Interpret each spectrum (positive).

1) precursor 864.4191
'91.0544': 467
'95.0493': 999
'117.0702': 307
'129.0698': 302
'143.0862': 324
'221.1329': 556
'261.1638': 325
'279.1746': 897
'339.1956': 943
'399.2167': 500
By mass alone: 143.0862 C11H11+, 129.0698 C10H9+, 117.0702 C9H9+, 91.0544 C7H7+. Retention time: 216 s.

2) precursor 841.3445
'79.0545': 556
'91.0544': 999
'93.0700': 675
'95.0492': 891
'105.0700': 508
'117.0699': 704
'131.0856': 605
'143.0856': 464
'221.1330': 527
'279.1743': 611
By mass alone: 143.0856 C11H11+, 131.0856 C10H11+, 117.0699 C9H9+, 105.0700 C8H9+, 93.0700 C7H9+, 91.0544 C7H7+, 79.0545 C6H7+. Retention time: 216 s.

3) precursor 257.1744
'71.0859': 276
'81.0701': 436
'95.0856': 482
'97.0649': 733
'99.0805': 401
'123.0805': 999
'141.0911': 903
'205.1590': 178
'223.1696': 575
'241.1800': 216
Ion formula probably C14H25O4+. (p = 0.81). Retention time: 216 s.
Peak assignments: 141.0911 = C8H13O2+; 123.0805 = C8H11O+; 99.0805 = C6H11O+; 97.0649 = C6H9O+; 95.0856 = C7H11+; 81.0701 = C6H9+; 71.0859 = C5H11+

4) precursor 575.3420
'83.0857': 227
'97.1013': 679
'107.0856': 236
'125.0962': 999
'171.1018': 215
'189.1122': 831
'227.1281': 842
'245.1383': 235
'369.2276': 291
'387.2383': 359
Ion formula probably C29H51O11+. Retention time: 217 s.
Peak assignments: 387.2383 = C20H35O7+; 369.2276 = C20H33O6+; 245.1383 = C12H21O5+; 227.1281 = C12H19O4+; 189.1122 = C9H17O4+; 171.1018 = C9H15O3+; 125.0962 = C8H13O+; 107.0856 = C8H11+; 97.1013 = C7H13+; 83.0857 = C6H11+

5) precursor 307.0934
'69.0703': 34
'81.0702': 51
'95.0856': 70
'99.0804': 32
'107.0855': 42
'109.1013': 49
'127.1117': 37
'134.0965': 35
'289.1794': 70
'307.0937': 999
Ion C17H16NaO4+, likely [M+Na]+ of C17H16O4; structure open. (p = 0.75). Retention time: 217 s.
Peak assignments: 307.0937 = C17H16NaO4+ precursor; 107.0855 = C8H11+; 99.0804 = C6H11O+; 95.0856 = C7H11+; 81.0702 = C6H9+; 69.0703 = C5H9+

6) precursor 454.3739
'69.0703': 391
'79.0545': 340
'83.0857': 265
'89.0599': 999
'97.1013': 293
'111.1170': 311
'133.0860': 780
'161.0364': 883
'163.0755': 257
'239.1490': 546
Ion C23H52NO7+, likely [M+NH4]+ of C23H48O7; structure open. A better scan would help confirm this. (p = 0.78). Retention time: 217 s.
Peak assignments: 239.1490 = C10H23O6+; 163.0755 = C10H11O2+; 133.0860 = C6H13O3+; 111.1170 = C8H15+; 97.1013 = C7H13+; 89.0599 = C4H9O2+; 83.0857 = C6H11+; 79.0545 = C6H7+; 69.0703 = C5H9+

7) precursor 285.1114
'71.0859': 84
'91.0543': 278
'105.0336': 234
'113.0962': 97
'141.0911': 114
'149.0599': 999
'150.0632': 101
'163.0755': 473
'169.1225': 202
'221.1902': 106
[M+H]+ of C17H16O4; best candidate, uncertain: 2-(2-phenylacetyl)oxyethyl benzoate, O=C(Cc1ccccc1)OCCOC(=O)c1ccccc1. Likely class: Benzene and substituted derivatives. (p = 0.51). Retention time: 217 s.
Peak assignments: 163.0755 = C10H11O2+; 149.0599 = C9H9O2+; 105.0336 = C7H5O+; 91.0543 = C7H7+; 71.0859 = C5H11+
Chance of each structure for C17H16O4 [M+H]+: 0.51 2-(2-phenylacetyl)oxyethyl benzoate, O=C(Cc1ccccc1)OCCOC(=O)c1ccccc1; 0.49 not listed

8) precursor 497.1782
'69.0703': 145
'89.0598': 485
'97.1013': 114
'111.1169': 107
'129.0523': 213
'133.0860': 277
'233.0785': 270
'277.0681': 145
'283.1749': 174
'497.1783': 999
Ion C25H30NaO9+, likely [M+Na]+ of C25H30O9; structure open. A better scan would help confirm this. (p = 0.82). Retention time: 218 s.
Peak assignments: 497.1783 = C25H30NaO9+ precursor; 277.0681 = C12H14NaO6+; 233.0785 = C11H14NaO4+; 133.0860 = C6H13O3+; 129.0523 = C4H10NaO3+; 111.1169 = C8H15+; 97.1013 = C7H13+; 89.0598 = C4H9O2+; 69.0703 = C5H9+

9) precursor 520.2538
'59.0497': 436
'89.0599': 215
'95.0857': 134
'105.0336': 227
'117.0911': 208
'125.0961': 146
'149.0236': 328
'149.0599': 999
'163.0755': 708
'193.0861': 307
Ion formula probably C27H38NO9+. (p = 0.56). Retention time: 218 s.
Peak assignments: 193.0861 = C11H13O3+; 163.0755 = C10H11O2+; 149.0599 = C9H9O2+; 149.0236 = C8H5O3+; 125.0961 = C8H13O+; 117.0911 = C6H13O2+; 105.0336 = C7H5O+; 95.0857 = C7H11+; 89.0599 = C4H9O2+; 59.0497 = C3H7O+

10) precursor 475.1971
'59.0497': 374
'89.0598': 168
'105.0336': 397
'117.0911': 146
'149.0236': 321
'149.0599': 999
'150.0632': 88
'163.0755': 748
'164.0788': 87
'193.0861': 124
Tentatively O=C(OCCOCCOCCOCCOCCOC(=O)c1ccccc1)C(=O)c1ccccc1 or a related isomer (C25H30O9, [M+H]+). (p = 0.50). Retention time: 218 s.
Peak assignments: 193.0861 = C11H13O3+; 163.0755 = C10H11O2+; 149.0599 = C9H9O2+; 149.0236 = C8H5O3+; 117.0911 = C6H13O2+; 105.0336 = C7H5O+; 89.0598 = C4H9O2+; 59.0497 = C3H7O+
Chance of each structure for C25H30O9 [M+H]+: 0.16 O=C(OCCOCCOCCOCCOCCOC(=O)c1ccccc1)C(=O)c1ccccc1; 0.84 not listed

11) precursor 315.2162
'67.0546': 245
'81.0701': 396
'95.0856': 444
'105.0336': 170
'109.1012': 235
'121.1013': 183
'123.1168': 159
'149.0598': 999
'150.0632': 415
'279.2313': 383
Ion C17H31O5+, likely [M+H]+ of C17H30O5; structure open. (p = 0.79). Retention time: 218 s.
Peak assignments: 149.0598 = C9H9O2+; 123.1168 = C9H15+; 121.1013 = C9H13+; 109.1012 = C8H13+; 105.0336 = C7H5O+; 95.0856 = C7H11+; 81.0701 = C6H9+; 67.0546 = C5H7+

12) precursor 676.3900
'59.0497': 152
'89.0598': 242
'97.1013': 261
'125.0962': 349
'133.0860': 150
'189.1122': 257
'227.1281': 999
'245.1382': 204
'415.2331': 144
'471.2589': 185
Tentative formulas, best first: C33H58NO13+ (96% of fragment height). By mass alone: 97.1013 C7H13+, 89.0598 C4H9O2+, 59.0497 C3H7O+. Retention time: 218 s.

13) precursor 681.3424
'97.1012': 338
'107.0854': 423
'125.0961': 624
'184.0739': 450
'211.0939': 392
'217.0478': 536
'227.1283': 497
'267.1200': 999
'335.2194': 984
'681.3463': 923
By mass alone: 107.0854 C8H11+, 97.1012 C7H13+. Retention time: 219 s.

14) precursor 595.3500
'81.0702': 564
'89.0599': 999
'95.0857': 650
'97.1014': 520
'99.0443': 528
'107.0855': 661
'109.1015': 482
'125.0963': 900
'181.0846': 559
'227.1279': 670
Ion formula probably C32H51O10+. A better scan would help confirm this. (p = 0.71). Retention time: 219 s.
Peak assignments: 227.1279 = C12H19O4+; 125.0963 = C8H13O+; 109.1015 = C8H13+; 107.0855 = C8H11+; 99.0443 = C5H7O2+; 97.1014 = C7H13+; 95.0857 = C7H11+; 89.0599 = C4H9O2+; 81.0702 = C6H9+

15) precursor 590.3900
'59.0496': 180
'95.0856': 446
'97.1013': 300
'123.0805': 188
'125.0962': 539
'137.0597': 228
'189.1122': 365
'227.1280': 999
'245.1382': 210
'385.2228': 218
Ion formula probably C30H56NO10+. This ion alone may not settle the call. (p = 0.63). Retention time: 219 s.
Peak assignments: 385.2228 = C20H33O7+; 245.1382 = C12H21O5+; 227.1280 = C12H19O4+; 189.1122 = C9H17O4+; 137.0597 = C8H9O2+; 125.0962 = C8H13O+; 123.0805 = C8H11O+; 97.1013 = C7H13+; 95.0856 = C7H11+; 59.0496 = C3H7O+

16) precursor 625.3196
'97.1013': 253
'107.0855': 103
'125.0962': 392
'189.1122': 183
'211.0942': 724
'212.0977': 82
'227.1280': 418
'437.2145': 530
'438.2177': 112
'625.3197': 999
Ion formula probably C30H50NaO12+. Retention time: 219 s.
Peak assignments: 625.3197 = C30H50NaO12+ precursor; 227.1280 = C12H19O4+; 211.0942 = C9H16NaO4+; 189.1122 = C9H17O4+; 125.0962 = C8H13O+; 107.0855 = C8H11+; 97.1013 = C7H13+

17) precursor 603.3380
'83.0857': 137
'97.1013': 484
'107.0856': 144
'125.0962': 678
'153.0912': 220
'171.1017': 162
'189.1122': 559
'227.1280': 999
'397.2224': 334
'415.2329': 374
Ion formula probably C30H51O12+. Retention time: 220 s.
Peak assignments: 415.2329 = C21H35O8+; 397.2224 = C21H33O7+; 227.1280 = C12H19O4+; 189.1122 = C9H17O4+; 171.1017 = C9H15O3+; 153.0912 = C9H13O2+; 125.0962 = C8H13O+; 107.0856 = C8H11+; 97.1013 = C7H13+; 83.0857 = C6H11+

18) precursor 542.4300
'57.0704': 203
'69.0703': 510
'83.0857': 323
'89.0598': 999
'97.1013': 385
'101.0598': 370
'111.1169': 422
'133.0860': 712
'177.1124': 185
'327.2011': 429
Ion C27H60NO9+, likely [M+NH4]+ of C27H56O9; structure open. Likely class: Organooxygen compounds. (p = 0.96). Retention time: 220 s.
Peak assignments: 327.2011 = C14H31O8+; 177.1124 = C8H17O4+; 133.0860 = C6H13O3+; 111.1169 = C8H15+; 101.0598 = C5H9O2+; 97.1013 = C7H13+; 89.0598 = C4H9O2+; 83.0857 = C6H11+; 69.0703 = C5H9+; 57.0704 = C4H9+
Chance of each structure for C27H56O9 [M+NH4]+: 0.09 CCCCCCCCCCCC(O)COCCOCCOCCOCCOCCOCCOCCO (in silico); 0.05 CCCCCCCCCCCCOCOCCOCCOCCOCCOCCOCCOCCO; 0.86 not listed

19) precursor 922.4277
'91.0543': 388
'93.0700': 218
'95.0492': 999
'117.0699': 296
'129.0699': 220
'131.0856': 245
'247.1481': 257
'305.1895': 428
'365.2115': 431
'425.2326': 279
By mass alone: 131.0856 C10H11+, 129.0699 C10H9+, 117.0699 C9H9+, 93.0700 C7H9+, 91.0543 C7H7+. Retention time: 220 s.

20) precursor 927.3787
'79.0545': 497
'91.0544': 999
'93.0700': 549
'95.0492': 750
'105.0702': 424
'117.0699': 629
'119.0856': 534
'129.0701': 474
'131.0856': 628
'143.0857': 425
By mass alone: 143.0857 C11H11+, 131.0856 C10H11+, 129.0701 C10H9+, 119.0856 C9H11+, 117.0699 C9H9+, 105.0702 C8H9+, 93.0700 C7H9+, 91.0544 C7H7+, 79.0545 C6H7+. Retention time: 220 s.

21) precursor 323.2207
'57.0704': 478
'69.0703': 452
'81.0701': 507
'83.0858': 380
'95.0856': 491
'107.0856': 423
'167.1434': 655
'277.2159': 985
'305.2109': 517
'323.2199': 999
The ion is C19H31O4+. A better scan would help confirm this. (p = 0.96). Retention time: 220 s.
Peak assignments: 323.2199 = C19H31O4+ precursor; 305.2109 = C19H29O3+; 277.2159 = C18H29O2+; 167.1434 = C11H19O+; 107.0856 = C8H11+; 95.0856 = C7H11+; 83.0858 = C6H11+; 81.0701 = C6H9+; 69.0703 = C5H9+; 57.0704 = C4H9+

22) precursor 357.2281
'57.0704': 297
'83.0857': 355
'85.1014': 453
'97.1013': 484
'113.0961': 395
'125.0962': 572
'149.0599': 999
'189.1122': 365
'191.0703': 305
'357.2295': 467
Tentative formulas, best first: C19H33O6+ (100% of fragment height). If right, neutral C19H32O6, [M+H]+. Under C19H33O6+: main product ions: 191.0703 C11H11O3+, 189.1122 C9H17O4+, 149.0599 C9H9O2+, 125.0962 C8H13O+, 113.0961 C7H13O+, 97.1013 C7H13+, 85.1014 C6H13+, 83.0857 C6H11+, 57.0704 C4H9+. Retention time: 221 s.

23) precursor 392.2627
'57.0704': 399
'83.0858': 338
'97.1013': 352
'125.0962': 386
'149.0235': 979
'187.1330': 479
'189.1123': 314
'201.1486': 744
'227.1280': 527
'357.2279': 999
Ion formula probably C19H38NO7+. Retention time: 222 s.
Peak assignments: 357.2279 = C19H33O6+; 201.1486 = C11H21O3+; 189.1123 = C9H17O4+; 187.1330 = C10H19O3+; 149.0235 = C8H5O3+; 125.0962 = C8H13O+; 97.1013 = C7H13+; 83.0858 = C6H11+; 57.0704 = C4H9+

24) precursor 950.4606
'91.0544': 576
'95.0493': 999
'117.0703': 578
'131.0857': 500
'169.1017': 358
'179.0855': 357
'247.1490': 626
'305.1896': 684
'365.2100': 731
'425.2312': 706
By mass alone: 169.1017 C13H13+, 131.0857 C10H11+, 117.0703 C9H9+, 91.0544 C7H7+. Retention time: 222 s.

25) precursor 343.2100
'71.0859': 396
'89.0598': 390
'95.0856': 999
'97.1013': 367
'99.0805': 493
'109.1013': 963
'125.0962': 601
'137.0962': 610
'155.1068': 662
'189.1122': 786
Ion C18H31O6+, likely [M+H]+ of C18H30O6; structure open. (p = 0.86). Retention time: 222 s.
Peak assignments: 189.1122 = C9H17O4+; 155.1068 = C9H15O2+; 137.0962 = C9H13O+; 125.0962 = C8H13O+; 109.1013 = C8H13+; 99.0805 = C6H11O+; 97.1013 = C7H13+; 95.0856 = C7H11+; 89.0598 = C4H9O2+; 71.0859 = C5H11+

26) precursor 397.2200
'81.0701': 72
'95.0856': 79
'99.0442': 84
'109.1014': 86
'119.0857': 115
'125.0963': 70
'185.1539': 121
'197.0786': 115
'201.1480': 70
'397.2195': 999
Ion formula probably C19H34NaO7+. The call may need more than this one scan. (p = 0.66). Retention time: 222 s.
Peak assignments: 397.2195 = C19H34NaO7+ precursor; 201.1480 = C11H21O3+; 197.0786 = C8H14NaO4+; 185.1539 = C11H21O2+; 125.0963 = C8H13O+; 119.0857 = C9H11+; 109.1014 = C8H13+; 99.0442 = C5H7O2+; 95.0856 = C7H11+; 81.0701 = C6H9+

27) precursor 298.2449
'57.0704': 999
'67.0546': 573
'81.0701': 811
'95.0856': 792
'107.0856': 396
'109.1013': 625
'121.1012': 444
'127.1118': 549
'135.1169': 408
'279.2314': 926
By mass alone: 95.0856 C7H11+, 81.0701 C6H9+, 67.0546 C5H7+, 57.0704 C4H9+. Retention time: 223 s.

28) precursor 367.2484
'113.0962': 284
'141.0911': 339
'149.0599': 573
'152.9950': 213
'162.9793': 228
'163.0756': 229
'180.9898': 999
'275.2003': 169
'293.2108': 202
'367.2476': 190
Ion C21H35O5+, likely [M+H]+ of C21H34O5; structure open. A better scan would help confirm this. (p = 0.78). Retention time: 223 s.
Peak assignments: 367.2476 = C21H35O5+ precursor; 293.2108 = C18H29O3+; 275.2003 = C18H27O2+; 163.0756 = C10H11O2+; 149.0599 = C9H9O2+; 141.0911 = C8H13O2+; 113.0962 = C7H13O+

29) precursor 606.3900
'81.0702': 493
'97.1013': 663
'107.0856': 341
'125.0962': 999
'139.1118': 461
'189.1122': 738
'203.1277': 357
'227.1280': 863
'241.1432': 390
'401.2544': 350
Ion formula probably C30H56NO11+. Retention time: 223 s.
Peak assignments: 401.2544 = C21H37O7+; 241.1432 = C13H21O4+; 227.1280 = C12H19O4+; 203.1277 = C10H19O4+; 189.1122 = C9H17O4+; 139.1118 = C9H15O+; 125.0962 = C8H13O+; 107.0856 = C8H11+; 97.1013 = C7H13+; 81.0702 = C6H9+

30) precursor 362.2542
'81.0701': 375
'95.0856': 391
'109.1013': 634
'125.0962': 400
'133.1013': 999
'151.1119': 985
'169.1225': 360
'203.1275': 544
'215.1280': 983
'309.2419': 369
Ion C18H36NO6+, likely [M+NH4]+ of C18H32O6; structure open. A better scan would help confirm this. (p = 0.80). Retention time: 224 s.
Peak assignments: 215.1280 = C11H19O4+; 203.1275 = C10H19O4+; 169.1225 = C10H17O2+; 151.1119 = C10H15O+; 133.1013 = C10H13+; 125.0962 = C8H13O+; 109.1013 = C8H13+; 95.0856 = C7H11+; 81.0701 = C6H9+

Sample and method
Organism or sample type: Homo sapiens
Acquired on: Q Exactive
Study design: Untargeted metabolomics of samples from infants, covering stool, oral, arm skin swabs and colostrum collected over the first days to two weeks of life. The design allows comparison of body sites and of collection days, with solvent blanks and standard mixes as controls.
Sample: extract: ethanol-water (9:1); method: C18 reverse phase, positive ESI, Q Exactive; time: day 4
